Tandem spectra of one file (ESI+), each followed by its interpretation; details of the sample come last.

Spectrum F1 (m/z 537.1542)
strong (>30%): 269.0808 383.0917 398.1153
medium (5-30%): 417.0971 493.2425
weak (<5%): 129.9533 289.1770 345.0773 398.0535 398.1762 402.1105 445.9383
Possibly a dimer of the ion at 269.0808. Candidate ion formulas, none certain: C18H30N2NaO15+, score 0.09. tR 677 s.

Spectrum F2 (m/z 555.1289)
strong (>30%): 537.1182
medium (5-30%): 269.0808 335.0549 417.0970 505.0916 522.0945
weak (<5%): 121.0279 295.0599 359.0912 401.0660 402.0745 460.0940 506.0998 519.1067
C31H23O10+; most likely C31H22O10 as [M+H]+. No structure assigned. tR 677 s.

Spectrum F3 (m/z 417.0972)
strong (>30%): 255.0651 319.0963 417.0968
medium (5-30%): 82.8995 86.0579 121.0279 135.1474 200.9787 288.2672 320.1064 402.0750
Candidate ion formulas, none certain: C19H22NaO7S+, score 0.09. tR 679 s.

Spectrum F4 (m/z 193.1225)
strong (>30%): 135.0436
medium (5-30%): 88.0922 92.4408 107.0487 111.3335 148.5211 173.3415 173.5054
C12H17O2+; most likely C12H16O2 as [M+H]+. No structure assigned. Estimated probability 0.86. tR 682 s.
Peak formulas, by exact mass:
- 107.0487 C7H7O+
- 135.0436 C8H7O2+
Structure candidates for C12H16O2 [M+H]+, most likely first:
- Benzyl isovalerate, CC(C)CC(=O)OCc1ccccc1 34%
- something else 66%

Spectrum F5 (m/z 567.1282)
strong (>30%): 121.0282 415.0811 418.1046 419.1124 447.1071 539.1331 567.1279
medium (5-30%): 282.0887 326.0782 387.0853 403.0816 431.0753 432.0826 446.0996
C32H23O10+; most likely C32H22O10 as [M+H]+. No structure assigned. Estimated probability 0.75. tR 685 s.
Peak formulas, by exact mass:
- 121.0282 C7H5O2+
- 326.0782 C18H14O6+•
- 387.0853 C23H15O6+
- 415.0811 C24H15O7+
- 418.1046 C24H18O7+•
- 419.1124 C24H19O7+
- 431.0753 C24H15O8+
- 447.1071 C25H19O8+
- 539.1331 C31H23O9+
- 567.1279 precursor

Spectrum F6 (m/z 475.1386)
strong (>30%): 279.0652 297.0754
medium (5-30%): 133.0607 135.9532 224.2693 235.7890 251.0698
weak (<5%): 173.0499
Tentative composition C27H23O8+. Estimated probability 0.68. tR 685 s.
Peak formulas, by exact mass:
- 251.0698 C16H11O3+
- 279.0652 C17H11O4+
- 297.0754 C17H13O5+

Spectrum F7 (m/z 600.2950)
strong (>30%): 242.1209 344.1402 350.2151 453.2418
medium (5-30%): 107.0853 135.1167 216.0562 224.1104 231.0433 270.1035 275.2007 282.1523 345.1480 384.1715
By mass alone: 135.1167 C10H15+, 107.0853 C8H11+. tR 686 s.

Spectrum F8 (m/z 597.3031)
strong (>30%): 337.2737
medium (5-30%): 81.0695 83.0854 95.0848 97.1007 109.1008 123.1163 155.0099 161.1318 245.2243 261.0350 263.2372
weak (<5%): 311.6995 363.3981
Composition C27H50O12P+; not identified further. tR 686 s.

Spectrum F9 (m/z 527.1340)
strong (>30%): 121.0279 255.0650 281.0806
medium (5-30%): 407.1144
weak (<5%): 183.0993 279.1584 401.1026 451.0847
Tentative composition C30H23O9+. Estimated probability 0.74. tR 687 s.
Peak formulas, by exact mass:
- 121.0279 C7H5O2+
- 255.0650 C15H11O4+
- 281.0806 C17H13O4+

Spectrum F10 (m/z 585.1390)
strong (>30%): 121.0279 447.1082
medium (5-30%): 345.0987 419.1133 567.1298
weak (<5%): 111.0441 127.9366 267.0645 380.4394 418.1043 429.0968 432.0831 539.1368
Tentative composition C32H25O11+. Estimated probability 0.64. tR 690 s.
Peak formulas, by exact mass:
- 121.0279 C7H5O2+

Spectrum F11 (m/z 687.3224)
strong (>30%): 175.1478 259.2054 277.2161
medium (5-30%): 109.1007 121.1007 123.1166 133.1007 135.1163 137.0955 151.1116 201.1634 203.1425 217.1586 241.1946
Candidate ion formulas, none certain: C33H51O15+, score 0.86. Top candidate: [M+H]+ of C33H50O15. Under C33H51O15+: fragments: 277.2161 C18H29O2+, 259.2054 C18H27O+, 241.1946 C18H25+, 217.1586 C15H21O+, 203.1425 C14H19O+, 201.1634 C15H21+, 175.1478 C13H19+, 151.1116 C10H15O+, 137.0955 C9H13O+, 135.1163 C10H15+, 133.1007 C10H13+, 123.1166 C9H15+, 121.1007 C9H13+, 109.1007 C8H13+. tR 692 s.

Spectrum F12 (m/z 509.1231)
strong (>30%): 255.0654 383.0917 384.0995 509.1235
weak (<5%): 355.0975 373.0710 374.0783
Tentative composition C30H21O8+. Another ion of the same compound would help confirm this. tR 692 s.

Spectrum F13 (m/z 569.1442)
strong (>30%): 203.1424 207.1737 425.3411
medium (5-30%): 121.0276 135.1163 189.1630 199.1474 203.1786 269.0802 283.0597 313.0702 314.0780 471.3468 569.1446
Tentative composition C32H25O10+. This scan alone may not settle the call. tR 692 s.

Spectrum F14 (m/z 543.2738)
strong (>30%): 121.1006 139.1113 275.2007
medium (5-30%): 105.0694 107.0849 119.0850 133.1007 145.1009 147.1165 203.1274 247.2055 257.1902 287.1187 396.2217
By mass alone: 147.1165 C11H15+, 145.1009 C11H13+, 139.1113 C9H15O+, 133.1007 C10H13+, 121.1006 C9H13+, 119.0850 C9H11+, 107.0849 C8H11+, 105.0694 C8H9+. tR 693 s.

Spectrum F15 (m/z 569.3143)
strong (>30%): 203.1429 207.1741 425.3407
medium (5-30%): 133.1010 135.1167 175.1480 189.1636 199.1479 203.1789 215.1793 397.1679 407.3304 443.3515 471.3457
C30H49O8S+; most likely C30H48O8S as [M+H]+. No structure assigned. Estimated probability 0.88. tR 693 s.
Peak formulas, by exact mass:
- 133.1010 C10H13+
- 135.1167 C10H15+
- 175.1480 C13H19+
- 189.1636 C14H21+
- 199.1479 C15H19+
- 203.1429 C14H19O+
- 203.1789 C15H23+
- 207.1741 C14H23O+
- 215.1793 C16H23+
- 407.3304 C29H43O+
- 425.3407 C29H45O2+
- 443.3515 C29H47O3+
- 471.3457 C30H47O4+

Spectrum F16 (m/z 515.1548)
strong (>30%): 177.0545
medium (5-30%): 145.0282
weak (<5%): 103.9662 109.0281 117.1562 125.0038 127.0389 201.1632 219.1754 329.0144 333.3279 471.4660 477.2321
Tentative composition C26H27O11+. Estimated probability 0.90. tR 695 s.
Peak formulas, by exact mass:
- 145.0282 C9H5O2+
- 177.0545 C10H9O3+
Structure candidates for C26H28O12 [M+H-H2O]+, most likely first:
- COc1cc(C=CC(=O)OC2C(O)C(O)C(O)C(OC(=O)C=Cc3ccc(O)c(OC)c3)C2O)ccc1O 9%
- COc1cc(C=CC(=O)OC2C(O)C(O)C(OC(=O)C=Cc3ccc(O)c(OC)c3)C(O)C2O)ccc1O 6%
- something else 85%

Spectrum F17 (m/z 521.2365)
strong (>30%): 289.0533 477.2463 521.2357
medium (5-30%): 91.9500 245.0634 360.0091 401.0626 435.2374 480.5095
C25H38NaO10+; most likely C25H38O10 as [M+Na]+. No structure assigned. tR 700 s.

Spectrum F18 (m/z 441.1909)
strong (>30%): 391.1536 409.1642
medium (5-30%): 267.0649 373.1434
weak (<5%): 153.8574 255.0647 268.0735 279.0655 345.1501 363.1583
C25H29O7+; most likely C25H28O7 as [M+H]+. No structure assigned. Estimated probability 0.89. tR 701 s.
Peak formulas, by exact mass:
- 255.0647 C15H11O4+
- 267.0649 C16H11O4+
- 391.1536 C24H23O5+
- 409.1642 C24H25O6+

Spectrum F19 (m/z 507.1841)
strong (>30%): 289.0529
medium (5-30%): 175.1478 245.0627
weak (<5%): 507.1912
Tentative composition C23H32NaO11+. Estimated probability 0.75. tR 701 s.
Peak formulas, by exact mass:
- 175.1478 C13H19+
- 245.0627 C8H14NaO7+
- 289.0529 C9H14NaO9+

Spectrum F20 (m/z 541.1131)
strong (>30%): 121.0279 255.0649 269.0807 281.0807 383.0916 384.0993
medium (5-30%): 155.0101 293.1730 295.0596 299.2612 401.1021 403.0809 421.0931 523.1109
Tentative composition C30H21O10+. Estimated probability 0.59. tR 703 s.
Peak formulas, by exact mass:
- 121.0279 C7H5O2+
- 255.0649 C15H11O4+
- 269.0807 C16H13O4+
- 281.0807 C17H13O4+
- 295.0596 C17H11O5+
- 403.0809 C23H15O7+

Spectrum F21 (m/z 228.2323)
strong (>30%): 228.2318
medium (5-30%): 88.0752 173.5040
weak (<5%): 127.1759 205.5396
Composition C14H30NO+; not identified further. This scan alone may not settle the call. tR 703 s.

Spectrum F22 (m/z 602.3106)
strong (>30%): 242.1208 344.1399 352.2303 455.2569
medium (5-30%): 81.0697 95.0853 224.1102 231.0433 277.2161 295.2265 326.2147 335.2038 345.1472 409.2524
By mass alone: 95.0853 C7H11+, 81.0697 C6H9+. tR 706 s.

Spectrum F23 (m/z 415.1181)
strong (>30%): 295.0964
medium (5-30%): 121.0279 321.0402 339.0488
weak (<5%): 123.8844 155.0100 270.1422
Candidate ion formulas, none certain: C20H24NaO6S+, score 0.15. tR 708 s.

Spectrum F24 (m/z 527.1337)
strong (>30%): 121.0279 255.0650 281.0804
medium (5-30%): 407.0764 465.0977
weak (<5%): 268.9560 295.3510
Tentative composition C30H23O9+. Estimated probability 0.74. tR 709 s.
Peak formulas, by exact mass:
- 121.0279 C7H5O2+
- 255.0650 C15H11O4+
- 281.0804 C17H13O4+

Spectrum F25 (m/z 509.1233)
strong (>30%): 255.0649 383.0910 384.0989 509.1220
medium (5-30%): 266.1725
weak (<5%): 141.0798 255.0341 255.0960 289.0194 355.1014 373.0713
Tentative composition C30H21O8+. Another ion of the same compound would help confirm this. Estimated probability 0.73. tR 713 s.
Peak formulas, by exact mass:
- 255.0649 C15H11O4+
- 383.0910 C24H15O5+
- 384.0989 C24H16O5+•
- 509.1220 precursor

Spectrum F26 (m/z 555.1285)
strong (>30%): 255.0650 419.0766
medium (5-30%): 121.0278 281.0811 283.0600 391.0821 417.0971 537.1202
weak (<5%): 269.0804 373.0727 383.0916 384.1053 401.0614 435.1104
C31H23O10+; most likely C31H22O10 as [M+H]+. No structure assigned. Estimated probability 0.73. tR 713 s.
Peak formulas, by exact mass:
- 121.0278 C7H5O2+
- 255.0650 C15H11O4+
- 283.0600 C16H11O5+

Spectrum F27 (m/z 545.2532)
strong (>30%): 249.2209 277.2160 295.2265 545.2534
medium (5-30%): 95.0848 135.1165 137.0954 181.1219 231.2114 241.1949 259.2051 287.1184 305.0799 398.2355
By mass alone: 137.0954 C9H13O+, 135.1165 C10H15+, 95.0848 C7H11+. tR 714 s.

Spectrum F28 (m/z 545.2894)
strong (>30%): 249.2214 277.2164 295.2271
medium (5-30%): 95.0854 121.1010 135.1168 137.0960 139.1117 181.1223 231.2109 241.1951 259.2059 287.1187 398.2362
Tentative composition C26H45N2O8S+. tR 714 s.

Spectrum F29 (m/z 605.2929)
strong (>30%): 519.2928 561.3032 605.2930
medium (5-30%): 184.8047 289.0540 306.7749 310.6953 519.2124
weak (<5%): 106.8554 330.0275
Tentative composition C30H46NaO11+. Estimated probability 0.84. tR 720 s.
Peak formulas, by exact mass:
- 289.0540 C11H13O9+
- 519.2928 C29H43O8+
- 561.3032 C29H46NaO9+
- 605.2930 precursor

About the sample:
Source: Sorghum bicolor
Mass spectrometer: Orbitrap Fusion
Strain: accession PI56
Material: root
Method: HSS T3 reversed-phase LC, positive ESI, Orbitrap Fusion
Project: Sorghum Root Metabolomics
